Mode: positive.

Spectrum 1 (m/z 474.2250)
1) 104.1073:24 [C5H14NO+]
2) 133.0848:5
3) 146.9823:22 [C2H5NaO4P+]
4) 176.9924:6 [C3H7NaO5P+]
5) 184.0706:11
6) 269.1738:7 [C15H25O4+]
7) 291.1568:20 [C15H24NaO4+ (C5H14NO4P lost)]
8) 292.1575:8
9) 415.1499:100 [C17H29NaO8P+ (C3H9N lost)]
10) 416.1515:39
What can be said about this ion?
A weak lead: LPC 12:2;O, C20H38NO8P, [M+Na]+. Another ion of the same compound would help confirm this. RT 267 s.

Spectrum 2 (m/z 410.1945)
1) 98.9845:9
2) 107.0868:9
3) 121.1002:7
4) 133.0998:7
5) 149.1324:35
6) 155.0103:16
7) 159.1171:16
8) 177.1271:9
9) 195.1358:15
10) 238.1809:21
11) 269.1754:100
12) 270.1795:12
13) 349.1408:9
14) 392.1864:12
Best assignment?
Losses from the precursor: C2H8NO4P to 269.1754. Low-mass fragments fit 159.1171 C12H15+, 149.1324 C11H17+. Candidate ion formulas, none certain: C22H29NNaO5+, score 0.20. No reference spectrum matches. RT 268 s.

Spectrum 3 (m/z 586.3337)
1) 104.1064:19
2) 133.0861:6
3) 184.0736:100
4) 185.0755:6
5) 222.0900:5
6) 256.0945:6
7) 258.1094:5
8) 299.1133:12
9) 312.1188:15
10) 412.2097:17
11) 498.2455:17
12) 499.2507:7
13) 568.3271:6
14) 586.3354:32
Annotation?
Low-mass fragments fit 133.0861 C6H13O3+, 104.1064 C5H14NO+. No formula scored well. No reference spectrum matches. RT 282 s.

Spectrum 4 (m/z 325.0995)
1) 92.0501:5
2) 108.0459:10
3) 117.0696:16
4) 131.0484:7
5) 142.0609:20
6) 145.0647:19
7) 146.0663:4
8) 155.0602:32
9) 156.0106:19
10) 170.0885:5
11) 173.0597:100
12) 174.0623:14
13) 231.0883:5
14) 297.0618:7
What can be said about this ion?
Low-mass fragments fit 117.0696 C9H9+, 92.0501 C6H6N+. No formula scored well. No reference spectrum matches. RT 289 s.

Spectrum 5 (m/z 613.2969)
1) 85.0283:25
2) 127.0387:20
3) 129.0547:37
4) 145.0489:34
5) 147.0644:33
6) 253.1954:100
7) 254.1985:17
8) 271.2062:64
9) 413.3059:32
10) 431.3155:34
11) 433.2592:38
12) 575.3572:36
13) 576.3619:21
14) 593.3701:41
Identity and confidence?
Low-mass fragments fit 129.0547 C6H9O3+, 85.0283 C4H5O2+. No formula scored well. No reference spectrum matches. RT 292 s.

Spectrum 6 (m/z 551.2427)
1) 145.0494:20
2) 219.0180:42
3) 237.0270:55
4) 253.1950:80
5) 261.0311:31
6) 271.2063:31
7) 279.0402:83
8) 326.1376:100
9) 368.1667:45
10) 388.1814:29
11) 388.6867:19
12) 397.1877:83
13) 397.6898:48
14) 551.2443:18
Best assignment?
No formula scored well. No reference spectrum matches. RT 295 s.

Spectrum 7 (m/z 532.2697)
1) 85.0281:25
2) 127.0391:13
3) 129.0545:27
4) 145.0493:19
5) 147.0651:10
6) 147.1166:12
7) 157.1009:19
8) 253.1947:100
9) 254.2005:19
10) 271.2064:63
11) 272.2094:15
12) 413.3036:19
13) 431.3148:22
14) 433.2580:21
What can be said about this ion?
Low-mass fragments fit 157.1009 C12H13+, 147.1166 C11H15+, 129.0545 C6H9O3+, 127.0391 C6H7O3+, 85.0281 C4H5O2+. No formula scored well. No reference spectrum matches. RT 295 s.

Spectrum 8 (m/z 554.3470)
1) 104.1064:21 [C5H14NO+]
2) 124.9999:3
3) 145.0273:3
4) 177.0548:5 [C10H9O3+]
5) 184.0730:100
6) 185.0769:7
7) 536.3312:6
8) 552.3323:3
9) 554.3442:29 [precursor]
Identity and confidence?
C26H53NO9P+; most likely C26H52NO9P as [M+H]+. No structure assigned. Class: Glycerophospholipids. RT 316 s.
Chance of each structure for C26H52NO9P [M+H]+: CC(=O)OC(COCCCCCCCCCCCCCCCC(=O)O)COP(=O)([O-])OCC[N+](C)(C)C, p=9% | not listed, p=91%

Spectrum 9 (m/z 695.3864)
1) 109.1009:5 [C8H13+]
2) 121.1006:6 [C9H13+]
3) 123.1159:6 [C9H15+]
4) 135.1171:8 [C10H15+]
5) 149.1316:7 [C11H17+]
6) 163.1492:9
7) 173.1314:6 [C13H17+]
8) 243.2112:19 [C18H27+]
9) 261.2215:100 [C18H29O+]
10) 262.2252:23
11) 279.2324:5 [C18H31O2+]
12) 335.2571:11 [C21H35O3+]
13) 353.2696:72 [C21H37O4+]
14) 354.2723:16
Which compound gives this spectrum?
Tentative composition C33H59O15+. RT 334 s.

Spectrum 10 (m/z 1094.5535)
1) 133.0491:9 [C5H9O4+]
2) 134.0593:65 [C8H8NO+]
3) 135.0652:7
4) 145.0508:7
5) 152.0713:100 [C8H10NO2+]
6) 153.0735:14
7) 451.3244:7 [C23H47O8+]
8) 469.3330:14
9) 487.3379:15 [C37H43+]
10) 590.2034:7
11) 620.3958:9 [C38H54NO6+]
12) 638.4049:18 [C38H56NO7+]
13) 639.4081:9
14) 1094.5562:26 [precursor]
Identity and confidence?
Tentatively avenacin A-1, CNc1ccccc1C(=O)OC1CC2(C)C(O)CC3(C)C4(C)CCC5C(C)(CO)C(OC6OCC(OC7OC(CO)C(O)C(O)C7O)C(O)C6OC6OC(CO)C(O)C(O)C6O)CCC5(C)C4CC4OC43C2CC1(C)C=O or a related isomer (C55H83NO21, [M+H]+). Class: Prenol lipids. RT 344 s.
Chance of each structure for C55H83NO21 [M+H]+: avenacin A-1, CNc1ccccc1C(=O)OC1CC2(C)C(O)CC3(C)C4(C)CCC5C(C)(CO)C(OC6OCC(OC7OC(CO)C(O)C(O)C7O)C(O)C6OC6OC(CO)C(O)C(O)C6O)CCC5(C)C4CC4OC43C2CC1(C)C=O, p=56% | CNc1ccccc1C(=O)OC1CC2(C)CCC3(C)C4(C)CCC5C(C)(CO)C(OC6OCC(OC7OC(CO)C(O)C(O)C7O)C(O)C6OC6OC(CO)C(O)C(O)C6O)CCC5(C)C4CC4OC43C2(O)CC1(C)C=O, p=11% | CNc1ccc(C(=O)OC2CC3(C)CCC4(C)C5(C)CCC6C(C)(CO)C(OC7OCC(OC8OC(CO)C(O)C(O)C8O)C(O)C7OC7OC(CO)C(O)C(O)C7O)CCC6(C)C5CC5OC54C3(O)CC2(C)C=O)cc1, p=10% | not listed, p=23%

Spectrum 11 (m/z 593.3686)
1) 113.0622:5
2) 157.1001:7 [C12H13+]
3) 159.1172:5 [C12H15+]
4) 175.1134:6
5) 253.1976:42
6) 254.1978:7
7) 271.2051:100 [C19H27O+]
8) 272.2100:21
9) 355.2625:7 [C24H35O2+]
10) 395.2947:8 [C27H39O2+ (C6H14O7 lost)]
11) 413.3050:65 [C27H41O3+ (C6H12O6 lost)]
12) 414.3110:18
13) 431.3162:19 [C27H43O4+ (C6H10O5 lost)]
14) 432.3226:8
What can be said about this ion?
Tentatively CC1C2C(CC3C4CC=C5CC(O)CCC5(C)C4CCC32C)OC12CCC(C)(COC1OC(CO)C(O)C(O)C1O)O2 or a related isomer (C33H52O9, [M+H]+). Class: Steroids and steroid derivatives. RT 347 s.

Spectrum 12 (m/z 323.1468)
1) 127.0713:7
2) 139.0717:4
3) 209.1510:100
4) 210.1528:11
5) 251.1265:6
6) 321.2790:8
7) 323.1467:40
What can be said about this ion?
No formula scored well. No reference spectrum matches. RT 360 s.

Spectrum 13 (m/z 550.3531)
1) 104.1061:8 [C5H14NO+]
2) 124.9978:3
3) 164.0060:2
4) 184.0276:3
5) 184.0733:100
6) 185.0754:6
7) 349.1009:2
8) 500.3234:4
9) 518.3250:28 [C26H49NO7P+ (CH4O lost)]
10) 519.3247:7
Which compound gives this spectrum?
Likely the lipid PC 19:1 (C27H52NO8P, [M+H]+). RT 382 s.

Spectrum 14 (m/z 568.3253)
1) 104.1072:19 [C5H14NO+]
2) 184.0738:100
3) 185.0778:5
4) 222.0890:7 [C8H17NO4P+]
5) 256.0944:11 [C8H19NO6P+]
6) 299.1125:6 [C14H19O7+]
7) 312.1203:28 [C11H23NO7P+]
8) 313.1257:4
9) 326.1362:7 [C12H25NO7P+]
10) 354.1673:4
11) 368.1843:10 [C15H31NO7P+]
12) 369.1886:4
13) 423.2375:25 [C23H35O7+ (C3H16NO3P lost)]
14) 424.2411:5
What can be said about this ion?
A weak lead: PC 18:1;O2, C26H50NO10P, [M+H]+. RT 385 s.

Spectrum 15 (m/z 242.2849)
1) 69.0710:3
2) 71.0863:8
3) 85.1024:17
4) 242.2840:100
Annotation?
The ion is C16H36N+. RT 430 s.

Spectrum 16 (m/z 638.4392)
1) 125.0001:3
2) 133.0855:3
3) 184.0729:100
4) 185.0777:10
5) 291.2308:4 [C19H31O2+]
6) 635.3953:3
7) 638.4348:9 [precursor]
Best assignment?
A weak lead: PC O-24:1;O2, C32H64NO9P, [M+H]+. RT 457 s.

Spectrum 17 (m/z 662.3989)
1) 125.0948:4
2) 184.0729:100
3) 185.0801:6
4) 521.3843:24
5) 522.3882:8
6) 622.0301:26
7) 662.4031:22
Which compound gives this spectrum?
Candidate ion formulas, none certain: C33H57N3NaO9+, score 0.24. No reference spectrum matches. RT 477 s.

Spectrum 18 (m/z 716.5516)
1) 89.0590:48 [C4H9O2+]
2) 131.0708:7 [C6H11O3+]
3) 133.0865:100 [C6H13O3+]
4) 134.0907:11
5) 177.1132:57
6) 184.0722:20
7) 265.1644:5 [C12H25O6+]
8) 309.1877:6
9) 503.3067:50 [C22H47O12+]
10) 504.3069:12
11) 577.5237:21
12) 578.5202:7
13) 716.5503:32 [precursor]
Identity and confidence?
C36H78NO12+; most likely C36H74O12 as [M+NH4]+. No structure assigned. Class: Organooxygen compounds. RT 504 s.
Chance of each structure for C36H74O12 [M+NH4]+: CCCCCCCCCCCCCCOCCOCCOCCOCCOCCOCCOCCOCCOCCOCCOCCO, p=46% | not listed, p=54%

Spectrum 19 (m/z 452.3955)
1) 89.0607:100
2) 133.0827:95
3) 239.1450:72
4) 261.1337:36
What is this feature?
Tentative composition C24H54NO6+. The call may need more than this one scan. RT 513 s.

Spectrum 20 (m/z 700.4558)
1) 86.0985:4
2) 146.9812:24 [C2H5NaO4P+]
3) 184.0747:18
4) 495.4016:10 [C28H56NaO5+]
5) 496.4189:4
6) 517.3846:100 [C30H54NaO5+ (C5H14NO4P lost)]
7) 518.3896:38
8) 519.3819:7
9) 538.4481:13
10) 641.3778:80 [C32H59NaO9P+ (C3H9N lost)]
11) 642.3805:33
12) 643.3943:6 [C32H61NaO9P+ (C3H7N lost)]
13) 697.4304:5
14) 700.4503:57 [precursor]
What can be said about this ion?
C35H68NNaO9P+; most likely C35H68NO9P as [M+Na]+. No structure assigned. Class: Glycerophospholipids. RT 520 s.

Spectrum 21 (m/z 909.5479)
1) 184.0730:3
2) 283.0197:100 [C6H13NaO9P+]
3) 283.9994:3
4) 284.0233:5
5) 305.9796:30
6) 306.9812:6
7) 341.3061:6 [C21H41O3+]
8) 605.5444:3
9) 627.5387:11
10) 628.5408:7
11) 629.5283:3
12) 649.5134:16
13) 650.5167:6
14) 909.5479:40 [precursor]
What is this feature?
C47H83NaO13P+; most likely C47H83O13P as [M+Na]+. No structure assigned. Class: Glycerophospholipids. RT 573 s.

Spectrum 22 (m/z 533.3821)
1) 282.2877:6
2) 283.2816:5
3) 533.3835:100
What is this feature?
Tentative composition C30H54NaO6+. A better scan would help confirm this. RT 581 s.

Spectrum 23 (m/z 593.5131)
1) 95.0847:12 [C7H11+]
2) 107.0845:8
3) 109.0992:8
4) 239.2339:7
5) 245.2276:11
6) 257.2467:6 [C16H33O2+]
7) 263.2361:12 [C18H31O+]
8) 311.2537:10
9) 313.2742:100 [C19H37O3+]
10) 314.2802:22
11) 337.2755:97
12) 338.2751:18
13) 575.5013:27 [C37H67O4+ (H2O lost)]
14) 576.4968:8
Annotation?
Tentative composition C37H69O5+. RT 611 s.

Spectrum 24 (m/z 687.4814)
1) 195.0993:7 [C9H16NaO3+]
2) 263.2417:3
3) 383.2452:3
4) 405.2245:13 [C21H34NaO6+]
5) 406.2374:3
6) 493.3879:10
7) 494.3943:3
8) 515.3683:17 [C30H52NaO5+ (C9H16O3 lost)]
9) 516.3729:4
10) 547.4717:21
11) 548.4787:9
12) 684.4285:3
13) 685.4676:4
14) 687.4797:100 [precursor]
What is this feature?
Tentative composition C39H68NaO8+. RT 627 s.

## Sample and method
Source given for the study: food metagenome
Acquired on: maXis
Preparation in this study: Global FoodOmics ethanol extraction; C18 reversed-phase UHPLC; Bruker maXis Impact QTOF, positive polarity data-dependent LC-MS/MS.
This injection: method: C18 RP-UHPLC, positive mode, Bruker maXis Impact; setting: food; extract: ethanol; food type: Flavored_pasta; material: rotini, boiled
Project: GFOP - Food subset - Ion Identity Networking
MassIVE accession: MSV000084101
